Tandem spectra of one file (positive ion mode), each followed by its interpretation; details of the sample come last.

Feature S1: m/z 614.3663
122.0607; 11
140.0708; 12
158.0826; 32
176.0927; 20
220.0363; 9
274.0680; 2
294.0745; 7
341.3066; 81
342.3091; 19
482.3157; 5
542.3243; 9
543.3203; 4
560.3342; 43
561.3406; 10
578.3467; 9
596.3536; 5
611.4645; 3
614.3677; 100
Mass differences fit 2 H2O to 578.3467, 3 H2O to 560.3342. Formula candidates: C30H52N3O10+, score 0.36. Retention time: 495 s.

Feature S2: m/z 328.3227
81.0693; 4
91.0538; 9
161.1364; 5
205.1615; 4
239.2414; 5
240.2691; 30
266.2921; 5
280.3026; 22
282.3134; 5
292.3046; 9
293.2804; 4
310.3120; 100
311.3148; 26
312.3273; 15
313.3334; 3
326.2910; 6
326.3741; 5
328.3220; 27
Likely formula C20H41NO2 ([M+H]+, ion C20H42NO2+). (p = 0.80). Retention time: 503 s.
Peaks:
328.3220 = C20H42NO2+ (precursor)
310.3120 = C20H40NO+ (H2O lost)
240.2691 = C16H34N+ (C4H8O2 lost)
91.0538 = C7H7+

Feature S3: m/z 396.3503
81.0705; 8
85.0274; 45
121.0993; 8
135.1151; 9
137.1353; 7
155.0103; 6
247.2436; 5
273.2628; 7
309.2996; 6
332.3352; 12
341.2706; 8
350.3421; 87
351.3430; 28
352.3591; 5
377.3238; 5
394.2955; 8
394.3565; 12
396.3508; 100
Ion formula probably C24H46NO3+. (p = 0.59). Retention time: 502 s.
Peaks:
396.3508 = C24H46NO3+ (precursor)
352.3591 = C23H46NO+ (CO2 lost)
350.3421 = C23H44NO+ (CH2O2 lost)
247.2436 = C18H31+
85.0274 = C4H5O2+
81.0705 = C6H9+

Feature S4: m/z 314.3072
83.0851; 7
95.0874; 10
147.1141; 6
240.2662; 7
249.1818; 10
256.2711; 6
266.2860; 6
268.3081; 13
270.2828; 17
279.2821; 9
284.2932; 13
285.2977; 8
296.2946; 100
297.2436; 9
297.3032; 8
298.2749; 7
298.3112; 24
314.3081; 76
Likely formula C19H39NO2 ([M+H]+, ion C19H40NO2+). (p = 0.83). Retention time: 499 s.
Peaks:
314.3081 = C19H40NO2+ (precursor)
298.2749 = C18H36NO2+ (CH4 lost)
296.2946 = C19H38NO+ (H2O lost)
266.2860 = C18H36N+ (CH4O2 lost)
83.0851 = C6H11+

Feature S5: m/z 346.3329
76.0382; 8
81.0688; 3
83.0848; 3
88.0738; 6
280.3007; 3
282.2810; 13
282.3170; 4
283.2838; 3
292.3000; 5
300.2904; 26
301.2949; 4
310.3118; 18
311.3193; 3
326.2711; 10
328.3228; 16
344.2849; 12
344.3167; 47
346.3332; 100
Likely formula C20H43NO3 ([M+H]+, ion C20H44NO3+). Retention time: 492 s.

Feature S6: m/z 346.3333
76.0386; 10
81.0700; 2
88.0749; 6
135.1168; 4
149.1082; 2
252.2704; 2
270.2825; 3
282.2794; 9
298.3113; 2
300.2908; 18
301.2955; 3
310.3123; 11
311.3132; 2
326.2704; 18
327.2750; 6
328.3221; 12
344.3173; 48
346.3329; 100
Likely formula C20H43NO3 ([M+H]+, ion C20H44NO3+). Retention time: 495 s.

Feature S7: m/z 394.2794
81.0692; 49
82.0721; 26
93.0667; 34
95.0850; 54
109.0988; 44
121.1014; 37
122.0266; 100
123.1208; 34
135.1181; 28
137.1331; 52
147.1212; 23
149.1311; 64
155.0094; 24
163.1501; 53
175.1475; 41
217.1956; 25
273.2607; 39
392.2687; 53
Ion formula probably C23H40NO2S+. Retention time: 492 s.

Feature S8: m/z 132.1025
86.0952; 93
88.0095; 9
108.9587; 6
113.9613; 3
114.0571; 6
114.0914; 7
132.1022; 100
The ion is C6H14NO2+. A better scan would help confirm this. Retention time: 500 s.

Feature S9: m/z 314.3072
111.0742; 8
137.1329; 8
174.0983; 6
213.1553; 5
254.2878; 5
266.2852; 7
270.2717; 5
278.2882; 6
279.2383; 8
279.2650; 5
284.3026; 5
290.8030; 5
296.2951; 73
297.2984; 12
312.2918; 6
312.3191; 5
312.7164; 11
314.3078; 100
Likely formula C19H39NO2 ([M+H]+, ion C19H40NO2+). (p = 0.81). Retention time: 503 s.
Peaks:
314.3078 = C19H40NO2+ (precursor)
296.2951 = C19H38NO+ (H2O lost)
266.2852 = C18H36N+ (CH4O2 lost)
137.1329 = C10H17+

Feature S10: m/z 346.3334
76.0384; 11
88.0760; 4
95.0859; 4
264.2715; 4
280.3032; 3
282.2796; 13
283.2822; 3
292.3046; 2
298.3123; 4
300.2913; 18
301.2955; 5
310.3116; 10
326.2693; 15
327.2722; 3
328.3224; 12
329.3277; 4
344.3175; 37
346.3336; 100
Likely formula C20H43NO3 ([M+H]+, ion C20H44NO3+). (p = 0.95). Retention time: 496 s.
Peaks:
346.3336 = C20H44NO3+ (precursor)
328.3224 = C20H42NO2+ (H2O lost)
310.3116 = C20H40NO+ (2 H2O lost)
300.2913 = C18H38NO2+ (C2H6O lost)
298.3123 = C19H40NO+ (CH4O2 lost)
282.2796 = C18H36NO+ (C2H8O2 lost)
95.0859 = C7H11+
88.0760 = C4H10NO+
76.0384 = C2H6NO2+

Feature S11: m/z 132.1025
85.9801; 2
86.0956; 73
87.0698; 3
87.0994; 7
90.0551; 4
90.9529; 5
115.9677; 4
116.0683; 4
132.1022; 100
Tentatively Leucine, CC(C)CC(N)C(=O)O or a related isomer (C6H13NO2, [M+H]+). Class: Carboxylic acids and derivatives. A better scan would help confirm this. (p = 0.60). Retention time: 489 s.
Chance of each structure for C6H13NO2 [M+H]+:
Leucine, CC(C)CC(N)C(=O)O: 0.60
Isoleucine, CCC(C)C(N)C(=O)O: 0.05
other: 0.35
Peaks:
132.1022 = C6H14NO2+ (precursor)
90.0551 = C3H8NO2+ (C3H6 lost)
86.0956 = C5H12N+ (CH2O2 lost)

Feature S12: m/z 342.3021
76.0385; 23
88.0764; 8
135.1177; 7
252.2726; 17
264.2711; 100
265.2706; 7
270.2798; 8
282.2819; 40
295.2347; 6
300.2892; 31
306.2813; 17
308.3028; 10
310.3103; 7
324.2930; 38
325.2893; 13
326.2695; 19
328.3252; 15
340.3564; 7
Likely formula C20H39NO3 ([M+H]+, ion C20H40NO3+). A better scan would help confirm this. (p = 0.85). Retention time: 497 s.
Peaks:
326.2695 = C19H36NO3+ (CH4 lost)
306.2813 = C20H36NO+ (2 H2O lost)
300.2892 = C18H38NO2+ (C2H2O lost)
282.2819 = C18H36NO+ (C2H4O2 lost)
270.2798 = C17H36NO+ (C3H4O2 lost)
264.2711 = C18H34N+ (C2H6O3 lost)
135.1177 = C10H15+
88.0764 = C4H10NO+
76.0385 = C2H6NO2+

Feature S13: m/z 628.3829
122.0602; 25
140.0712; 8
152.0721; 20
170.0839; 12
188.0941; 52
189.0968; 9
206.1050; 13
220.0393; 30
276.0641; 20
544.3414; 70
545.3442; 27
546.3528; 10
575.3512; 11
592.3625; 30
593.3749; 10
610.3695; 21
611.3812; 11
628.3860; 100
Mass differences fit H2O to 610.3695, 2 H2O to 592.3625. Fragments with one fitting formula: 152.0721 C8H10NO2+. Retention time: 500 s.

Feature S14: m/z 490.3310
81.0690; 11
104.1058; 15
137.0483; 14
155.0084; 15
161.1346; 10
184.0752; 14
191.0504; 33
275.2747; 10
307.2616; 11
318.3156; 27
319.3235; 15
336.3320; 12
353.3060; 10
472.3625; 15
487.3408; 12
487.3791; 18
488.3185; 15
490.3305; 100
Ion formula probably C25H49NO6P+. A better scan would help confirm this. Retention time: 495 s.

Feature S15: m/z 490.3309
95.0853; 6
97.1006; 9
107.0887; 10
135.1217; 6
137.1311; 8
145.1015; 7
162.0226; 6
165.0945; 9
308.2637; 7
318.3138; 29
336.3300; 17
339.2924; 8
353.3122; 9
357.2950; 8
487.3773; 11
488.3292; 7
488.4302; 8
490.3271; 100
Ion formula probably C25H49NO6P+. A better scan would help confirm this. Retention time: 496 s.

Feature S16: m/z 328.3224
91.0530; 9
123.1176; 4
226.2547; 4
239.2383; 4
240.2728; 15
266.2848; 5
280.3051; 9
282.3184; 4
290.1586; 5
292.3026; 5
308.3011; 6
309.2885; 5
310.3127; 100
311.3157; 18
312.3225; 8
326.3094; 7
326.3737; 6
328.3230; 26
Likely formula C20H41NO2 ([M+H]+, ion C20H42NO2+). (p = 0.81). Retention time: 505 s.
Peaks:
328.3230 = C20H42NO2+ (precursor)
310.3127 = C20H40NO+ (H2O lost)
292.3026 = C20H38N+ (2 H2O lost)
266.2848 = C18H36N+ (C2H6O2 lost)
239.2383 = C16H31O+ (C4H11NO lost)
226.2547 = C15H32N+
123.1176 = C9H15+

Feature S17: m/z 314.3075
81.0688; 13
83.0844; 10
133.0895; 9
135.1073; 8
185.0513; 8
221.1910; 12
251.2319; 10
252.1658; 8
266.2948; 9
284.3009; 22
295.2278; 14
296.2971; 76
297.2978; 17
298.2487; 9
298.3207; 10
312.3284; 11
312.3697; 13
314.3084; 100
Ion formula probably C19H40NO2+. Retention time: 498 s.

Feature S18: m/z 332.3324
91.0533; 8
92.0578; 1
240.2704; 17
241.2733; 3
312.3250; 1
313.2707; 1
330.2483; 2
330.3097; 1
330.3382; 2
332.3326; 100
Tentatively Benzyl-dimethyl-tetradecylammonium, CCCCCCCCCCCCCC[N+](C)(C)Cc1ccccc1 or a related isomer (C23H42N, [M]+). Class: Benzene and substituted derivatives. A better scan would help confirm this. (p = 0.53). Retention time: 488 s.
Chance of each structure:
Benzyl-dimethyl-tetradecylammonium, CCCCCCCCCCCCCC[N+](C)(C)Cc1ccccc1 as [M]+: 0.53
N-benzylhexadecan-1-amine, CCCCCCCCCCCCCCCCNCc1ccccc1 as [M+H]+: 0.03
Piptamine(antibiotic), CCCCCCCCCCCCCCCN(C)Cc1ccccc1 as [M+H]+: 0.03
other: 0.41
Peaks:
332.3326 = C23H42N+ (precursor)
240.2704 = C16H34N+ (C7H8 lost)
91.0533 = C7H7+

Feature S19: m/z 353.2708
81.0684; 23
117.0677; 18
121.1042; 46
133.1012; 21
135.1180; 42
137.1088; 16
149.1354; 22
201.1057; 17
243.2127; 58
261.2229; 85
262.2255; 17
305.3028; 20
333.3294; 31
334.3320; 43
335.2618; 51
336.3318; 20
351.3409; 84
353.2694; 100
Likely the lipid MG 18:3 (C21H36O4, [M+H]+). Some main peaks are unassigned, so the spectrum may be mixed. Retention time: 505 s.

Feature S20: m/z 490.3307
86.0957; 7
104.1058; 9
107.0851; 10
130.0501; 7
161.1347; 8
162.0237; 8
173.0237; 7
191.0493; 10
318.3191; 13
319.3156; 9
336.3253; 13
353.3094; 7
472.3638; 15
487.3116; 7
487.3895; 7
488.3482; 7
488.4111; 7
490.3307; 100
Ion formula probably C25H49NO6P+. A better scan would help confirm this. Retention time: 497 s.

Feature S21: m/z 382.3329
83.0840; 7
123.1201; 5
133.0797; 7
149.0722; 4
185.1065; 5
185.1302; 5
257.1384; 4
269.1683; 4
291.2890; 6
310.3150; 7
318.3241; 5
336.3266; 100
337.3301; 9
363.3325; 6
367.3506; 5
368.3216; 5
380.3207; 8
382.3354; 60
Likely formula C23H43NO3 ([M+H]+, ion C23H44NO3+). (p = 0.80). Retention time: 489 s.
Peaks:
382.3354 = C23H44NO3+ (precursor)
336.3266 = C22H42NO+ (CH2O2 lost)

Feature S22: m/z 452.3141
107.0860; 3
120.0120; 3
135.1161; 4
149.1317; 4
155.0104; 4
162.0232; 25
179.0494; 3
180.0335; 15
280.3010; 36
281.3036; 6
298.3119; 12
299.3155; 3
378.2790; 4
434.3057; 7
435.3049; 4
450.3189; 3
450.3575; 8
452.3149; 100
Likely formula C22H46NO6P ([M+H]+, ion C22H47NO6P+). (p = 0.89). Retention time: 491 s.
Peaks:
452.3149 = C22H47NO6P+ (precursor)
434.3057 = C22H45NO5P+ (H2O lost)
378.2790 = C19H41NO4P+ (C3H6O2 lost)
298.3119 = C19H40NO+
280.3010 = C19H38N+
155.0104 = C3H8O5P+
149.1317 = C11H17+
135.1161 = C10H15+
107.0860 = C8H11+

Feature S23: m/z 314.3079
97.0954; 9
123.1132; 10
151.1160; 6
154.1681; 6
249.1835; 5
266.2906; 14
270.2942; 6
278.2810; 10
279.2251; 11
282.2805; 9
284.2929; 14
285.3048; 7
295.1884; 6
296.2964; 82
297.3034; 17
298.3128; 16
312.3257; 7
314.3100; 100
Mass differences fit H2O to 296.2964, CH4O to 282.2805. Formula candidates: C19H40NO2+, score 0.64. If right, neutral C19H39NO2, [M+H]+. Under C19H40NO2+: fragments: 296.2964 C19H38NO+, 282.2805 C18H36NO+. Retention time: 501 s.

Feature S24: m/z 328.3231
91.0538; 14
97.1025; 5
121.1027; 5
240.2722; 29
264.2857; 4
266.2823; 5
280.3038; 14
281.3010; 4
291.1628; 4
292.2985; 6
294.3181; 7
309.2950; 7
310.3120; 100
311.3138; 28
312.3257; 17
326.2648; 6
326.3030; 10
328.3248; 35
Likely formula C20H41NO2 ([M+H]+, ion C20H42NO2+). (p = 0.79). Retention time: 502 s.
Peaks:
328.3248 = C20H42NO2+ (precursor)
310.3120 = C20H40NO+ (H2O lost)
292.2985 = C20H38N+ (2 H2O lost)
97.1025 = C7H13+
91.0538 = C7H7+

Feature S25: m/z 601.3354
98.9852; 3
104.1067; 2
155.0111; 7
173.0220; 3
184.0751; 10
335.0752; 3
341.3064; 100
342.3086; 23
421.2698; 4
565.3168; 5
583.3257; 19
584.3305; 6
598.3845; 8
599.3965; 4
Likely the lipid LPI 18:0 (C27H53O12P, [M+H]+). (p = 0.78). Retention time: 497 s.
Peaks:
583.3257 = C27H52O11P+ (H2O lost)
565.3168 = C27H50O10P+ (2 H2O lost)
341.3064 = C21H41O3+
155.0111 = C3H8O5P+

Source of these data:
Sample origin: Mus musculus
Mass spectrometer: maXis
Strain: C57Bl/6
Method: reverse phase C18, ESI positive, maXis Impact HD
Time: 6 months
Extract: ethanol-water (9:1)
Treatment: high-fat diet
Antibiotics: none
Material: feces
Health: NASH, obesity, CD8KO
Genotype: Cd8a knockout
Project: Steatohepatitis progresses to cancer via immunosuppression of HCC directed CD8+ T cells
